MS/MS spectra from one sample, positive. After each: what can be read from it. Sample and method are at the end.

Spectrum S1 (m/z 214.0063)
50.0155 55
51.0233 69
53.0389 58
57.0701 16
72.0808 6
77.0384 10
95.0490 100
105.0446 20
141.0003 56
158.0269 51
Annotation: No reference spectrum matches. No confident formula. Retention 8.8 min.

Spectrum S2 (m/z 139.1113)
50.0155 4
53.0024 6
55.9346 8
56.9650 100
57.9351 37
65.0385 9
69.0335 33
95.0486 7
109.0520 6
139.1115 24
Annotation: The ion is C9H15O+. Much of the strong signal is not assigned to this ion. Retention 8.8 min.

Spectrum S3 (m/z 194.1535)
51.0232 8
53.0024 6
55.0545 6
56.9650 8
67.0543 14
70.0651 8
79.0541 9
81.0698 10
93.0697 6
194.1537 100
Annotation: Best ion formula, uncertain: C12H20NO+. Confidence 0.76. Retention 8.8 min.
Peak formulas, by exact mass: 194.1537 C12H20NO+ (precursor); 93.0697 C7H9+; 81.0698 C6H9+; 79.0541 C6H7+; 70.0651 C4H8N+; 67.0543 C5H7+; 55.0545 C4H7+; 53.0024 C3HO+; 51.0232 C4H3+

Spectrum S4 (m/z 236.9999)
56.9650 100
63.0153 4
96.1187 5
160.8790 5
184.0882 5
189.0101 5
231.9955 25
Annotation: Likely inorganic or metal-containing ion. This scan alone may not settle the call. Confidence 0.78. Retention 8.8 min.

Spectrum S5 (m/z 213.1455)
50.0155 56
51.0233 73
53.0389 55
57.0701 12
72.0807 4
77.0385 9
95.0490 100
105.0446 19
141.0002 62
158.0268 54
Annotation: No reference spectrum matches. No confident formula. By mass alone: 57.0701 C4H9+. Retention 8.8 min.

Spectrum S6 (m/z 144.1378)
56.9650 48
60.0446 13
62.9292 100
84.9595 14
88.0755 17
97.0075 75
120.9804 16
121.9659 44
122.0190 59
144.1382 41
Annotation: Likely formula C8H17NO ([M+H]+, ion C8H18NO+). Much of the strong signal is not assigned to this ion. Retention 8.8 min.

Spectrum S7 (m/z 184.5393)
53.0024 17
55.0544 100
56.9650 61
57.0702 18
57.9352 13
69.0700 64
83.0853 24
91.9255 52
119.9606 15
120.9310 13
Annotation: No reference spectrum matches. No confident formula. Retention 8.8 min.

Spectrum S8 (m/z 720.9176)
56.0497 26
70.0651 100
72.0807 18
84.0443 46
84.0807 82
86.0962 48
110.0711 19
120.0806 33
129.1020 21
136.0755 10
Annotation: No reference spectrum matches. No confident formula. By mass alone: 136.0755 C8H10NO+, 129.1020 C6H13N2O+, 120.0806 C8H10N+, 110.0711 C5H8N3+, 86.0962 C5H12N+, 84.0807 C5H10N+, 84.0443 C4H6NO+, 72.0807 C4H10N+, 70.0651 C4H8N+, 56.0497 C3H6N+. Possible markers: 120.0806 (phenylalanine immonium), 110.0711 (histidine immonium), 86.0962 (leucine or isoleucine immonium). Retention 8.8 min.

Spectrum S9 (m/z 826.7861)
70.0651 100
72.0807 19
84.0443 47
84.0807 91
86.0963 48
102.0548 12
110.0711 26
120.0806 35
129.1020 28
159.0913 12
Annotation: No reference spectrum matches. No confident formula. By mass alone: 159.0913 C10H11N2+, 129.1020 C6H13N2O+, 120.0806 C8H10N+, 110.0711 C5H8N3+, 102.0548 C4H8NO2+, 86.0963 C5H12N+, 84.0807 C5H10N+, 84.0443 C4H6NO+, 72.0807 C4H10N+, 70.0651 C4H8N+. Possible markers: 120.0806 (phenylalanine immonium), 110.0711 (histidine immonium), 86.0963 (leucine or isoleucine immonium). Retention 8.8 min.

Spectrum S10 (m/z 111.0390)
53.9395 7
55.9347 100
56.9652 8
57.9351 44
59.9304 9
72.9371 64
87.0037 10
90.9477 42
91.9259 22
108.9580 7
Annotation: Likely inorganic or metal-containing ion. This scan alone may not settle the call. Confidence 0.78. Retention 8.8 min.

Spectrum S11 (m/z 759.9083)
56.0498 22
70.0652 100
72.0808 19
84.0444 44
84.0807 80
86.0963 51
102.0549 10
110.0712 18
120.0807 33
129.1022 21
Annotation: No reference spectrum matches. No confident formula. By mass alone: 129.1022 C6H13N2O+, 120.0807 C8H10N+, 110.0712 C5H8N3+, 102.0549 C4H8NO2+, 86.0963 C5H12N+, 84.0807 C5H10N+, 84.0444 C4H6NO+, 72.0808 C4H10N+, 70.0652 C4H8N+, 56.0498 C3H6N+. Possible markers: 120.0807 (phenylalanine immonium), 110.0712 (histidine immonium), 86.0963 (leucine or isoleucine immonium). Retention 8.8 min.

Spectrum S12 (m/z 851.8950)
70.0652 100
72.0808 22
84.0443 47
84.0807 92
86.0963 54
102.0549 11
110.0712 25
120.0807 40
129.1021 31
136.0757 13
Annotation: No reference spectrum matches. No confident formula. By mass alone: 136.0757 C8H10NO+, 129.1021 C6H13N2O+, 120.0807 C8H10N+, 110.0712 C5H8N3+, 102.0549 C4H8NO2+, 86.0963 C5H12N+, 84.0807 C5H10N+, 84.0443 C4H6NO+, 72.0808 C4H10N+, 70.0652 C4H8N+. Possible markers: 120.0807 (phenylalanine immonium), 110.0712 (histidine immonium), 86.0963 (leucine or isoleucine immonium). Retention 8.9 min.

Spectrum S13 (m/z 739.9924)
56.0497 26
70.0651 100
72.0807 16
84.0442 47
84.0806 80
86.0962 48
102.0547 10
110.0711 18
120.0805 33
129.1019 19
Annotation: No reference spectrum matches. No confident formula. By mass alone: 120.0805 C8H10N+, 110.0711 C5H8N3+, 102.0547 C4H8NO2+, 86.0962 C5H12N+, 84.0806 C5H10N+, 84.0442 C4H6NO+, 72.0807 C4H10N+, 70.0651 C4H8N+, 56.0497 C3H6N+. Possible markers: 120.0805 (phenylalanine immonium), 110.0711 (histidine immonium), 86.0962 (leucine or isoleucine immonium). Retention 8.9 min.

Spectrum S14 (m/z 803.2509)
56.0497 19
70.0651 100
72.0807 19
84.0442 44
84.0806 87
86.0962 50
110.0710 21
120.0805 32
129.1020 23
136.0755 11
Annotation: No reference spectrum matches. No confident formula. By mass alone: 136.0755 C8H10NO+, 120.0805 C8H10N+, 110.0710 C5H8N3+, 86.0962 C5H12N+, 84.0806 C5H10N+, 84.0442 C4H6NO+, 72.0807 C4H10N+, 70.0651 C4H8N+, 56.0497 C3H6N+. Possible markers: 120.0805 (phenylalanine immonium), 110.0710 (histidine immonium), 86.0962 (leucine or isoleucine immonium). Retention 8.9 min.

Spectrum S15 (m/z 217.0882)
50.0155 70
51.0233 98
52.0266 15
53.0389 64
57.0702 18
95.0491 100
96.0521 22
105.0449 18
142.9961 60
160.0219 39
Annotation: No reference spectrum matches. Candidate ion formulas, none certain: C10H17O3S+ 0.13. By mass alone: 95.0491 C6H7O+, 57.0702 C4H9+, 53.0389 C4H5+, 51.0233 C4H3+. Retention 9.0 min.

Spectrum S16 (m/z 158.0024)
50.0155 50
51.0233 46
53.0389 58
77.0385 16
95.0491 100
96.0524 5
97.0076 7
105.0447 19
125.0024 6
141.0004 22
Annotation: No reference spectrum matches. No confident formula. By mass alone: 53.0389 C4H5+, 51.0233 C4H3+. Retention 9.0 min.

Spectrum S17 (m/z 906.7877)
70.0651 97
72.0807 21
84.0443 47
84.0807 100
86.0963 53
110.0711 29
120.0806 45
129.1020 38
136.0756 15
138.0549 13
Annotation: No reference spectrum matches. No confident formula. By mass alone: 138.0549 C7H8NO2+, 136.0756 C8H10NO+, 129.1020 C6H13N2O+, 120.0806 C8H10N+, 110.0711 C5H8N3+, 86.0963 C5H12N+, 84.0807 C5H10N+, 84.0443 C4H6NO+, 72.0807 C4H10N+, 70.0651 C4H8N+. Possible markers: 136.0756 (tyrosine immonium), 120.0806 (phenylalanine immonium), 110.0711 (histidine immonium). Retention 9.0 min.

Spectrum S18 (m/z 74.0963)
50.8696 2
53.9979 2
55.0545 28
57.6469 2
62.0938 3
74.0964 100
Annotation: The ion is C4H12N+. Retention 9.0 min.

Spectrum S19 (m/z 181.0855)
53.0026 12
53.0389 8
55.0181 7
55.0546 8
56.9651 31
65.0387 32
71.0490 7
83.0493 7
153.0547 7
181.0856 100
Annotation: Likely formula C10H12O3 ([M+H]+, ion C10H13O3+). Confidence 0.81. Retention 9.0 min.
Ranked candidates for C10H12O3 [M+H]+: 41% 1-(2,4-Dihydroxyphenyl)-1-butanone, CCCC(=O)c1ccc(O)cc1O; 3% CCCC(=O)c1ccc(=O)oc1C (in silico); 3% 2-propyl-3-hydroxyethylenepyran-4-one, CCCc1occc(=O)c1C=CO; 3% 6-((1'S,2'R)-2'-propyloxiran-1-yl)-2H-pyran-2-one, CCCC1OC1c1cccc(=O)o1; 50% other
Peak formulas, by exact mass: 181.0856 C10H13O3+ (precursor); 153.0547 C8H9O3+ loss of C2H4; 83.0493 C5H7O+ loss of C5H6O2; 71.0490 C4H7O+; 65.0387 C5H5+; 55.0546 C4H7+; 55.0181 C3H3O+; 53.0389 C4H5+; 53.0026 C3HO+

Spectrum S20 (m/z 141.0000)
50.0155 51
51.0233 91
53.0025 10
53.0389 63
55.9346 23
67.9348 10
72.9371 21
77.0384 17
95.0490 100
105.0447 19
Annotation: The ion is C6H5O2S+. Likely class: Benzene and substituted derivatives. Confidence 1.00. Retention 9.0 min.
Peak formulas, by exact mass: 77.0384 C6H5+ loss of O2S; 53.0389 C4H5+ loss of C2O2S; 53.0025 C3HO+ loss of C3H4OS; 51.0233 C4H3+ loss of C2H2O2S; 50.0155 C4H2+•

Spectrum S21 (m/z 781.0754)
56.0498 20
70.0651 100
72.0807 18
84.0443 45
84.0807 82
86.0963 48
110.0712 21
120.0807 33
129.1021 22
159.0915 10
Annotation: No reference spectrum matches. No confident formula. By mass alone: 159.0915 C10H11N2+, 129.1021 C6H13N2O+, 120.0807 C8H10N+, 110.0712 C5H8N3+, 86.0963 C5H12N+, 84.0807 C5H10N+, 84.0443 C4H6NO+, 72.0807 C4H10N+, 70.0651 C4H8N+, 56.0498 C3H6N+. Possible markers: 120.0807 (phenylalanine immonium), 110.0712 (histidine immonium), 86.0963 (leucine or isoleucine immonium). Retention 9.1 min.

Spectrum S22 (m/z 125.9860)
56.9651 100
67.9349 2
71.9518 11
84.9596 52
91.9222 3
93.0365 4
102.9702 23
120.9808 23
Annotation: Likely inorganic or metal-containing ion. Confidence 0.80. Retention 9.1 min.

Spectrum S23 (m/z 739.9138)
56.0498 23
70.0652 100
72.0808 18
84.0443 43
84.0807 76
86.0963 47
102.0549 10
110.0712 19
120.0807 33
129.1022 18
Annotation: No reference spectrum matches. No confident formula. By mass alone: 129.1022 C6H13N2O+, 120.0807 C8H10N+, 110.0712 C5H8N3+, 102.0549 C4H8NO2+, 86.0963 C5H12N+, 84.0807 C5H10N+, 84.0443 C4H6NO+, 72.0808 C4H10N+, 70.0652 C4H8N+, 56.0498 C3H6N+. Possible markers: 120.0807 (phenylalanine immonium), 110.0712 (histidine immonium), 86.0963 (leucine or isoleucine immonium). Retention 9.1 min.

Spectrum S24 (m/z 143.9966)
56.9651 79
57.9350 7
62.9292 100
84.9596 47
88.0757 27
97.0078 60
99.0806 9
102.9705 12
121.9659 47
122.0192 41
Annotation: Likely inorganic or metal-containing ion. Confidence 0.80. Retention 9.1 min.

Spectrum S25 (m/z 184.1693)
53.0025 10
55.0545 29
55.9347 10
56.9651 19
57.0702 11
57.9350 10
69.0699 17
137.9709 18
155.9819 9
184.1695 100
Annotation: Best ion formula, uncertain: C11H22NO+. Retention 9.1 min.

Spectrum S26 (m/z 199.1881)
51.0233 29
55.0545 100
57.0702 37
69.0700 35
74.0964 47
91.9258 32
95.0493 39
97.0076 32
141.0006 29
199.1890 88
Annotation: Likely formula C12H23NO ([M+H]+, ion C12H24NO+). What was isolated is the M+1 isotope of that ion. Confidence 0.85. Retention 9.1 min.

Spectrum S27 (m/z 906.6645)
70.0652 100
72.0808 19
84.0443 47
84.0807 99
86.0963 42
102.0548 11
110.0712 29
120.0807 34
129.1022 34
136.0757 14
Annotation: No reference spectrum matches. No confident formula. By mass alone: 136.0757 C8H10NO+, 129.1022 C6H13N2O+, 120.0807 C8H10N+, 110.0712 C5H8N3+, 102.0548 C4H8NO2+, 86.0963 C5H12N+, 84.0807 C5H10N+, 84.0443 C4H6NO+, 72.0808 C4H10N+, 70.0652 C4H8N+. Possible markers: 120.0807 (phenylalanine immonium), 110.0712 (histidine immonium), 86.0963 (leucine or isoleucine immonium). Retention 9.1 min.

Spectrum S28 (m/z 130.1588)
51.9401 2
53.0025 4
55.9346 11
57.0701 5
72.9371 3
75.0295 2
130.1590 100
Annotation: Best ion formula, uncertain: C8H20N+. Retention 9.1 min.

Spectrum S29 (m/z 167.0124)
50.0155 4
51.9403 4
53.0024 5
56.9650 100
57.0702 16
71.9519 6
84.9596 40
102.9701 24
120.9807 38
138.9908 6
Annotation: Likely inorganic or metal-containing ion. Confidence 0.80. Retention 9.1 min.

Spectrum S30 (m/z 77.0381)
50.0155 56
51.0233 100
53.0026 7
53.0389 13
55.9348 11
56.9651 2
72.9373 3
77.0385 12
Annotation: Best ion formula, uncertain: C6H5+. Confidence 0.67. Retention 9.1 min.
Peak formulas, by exact mass: 77.0385 C6H5+ (precursor); 51.0233 C4H3+ loss of C2H2; 50.0155 C4H2+•

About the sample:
Sample origin: Homo sapiens
Acquired on: Q Exactive
This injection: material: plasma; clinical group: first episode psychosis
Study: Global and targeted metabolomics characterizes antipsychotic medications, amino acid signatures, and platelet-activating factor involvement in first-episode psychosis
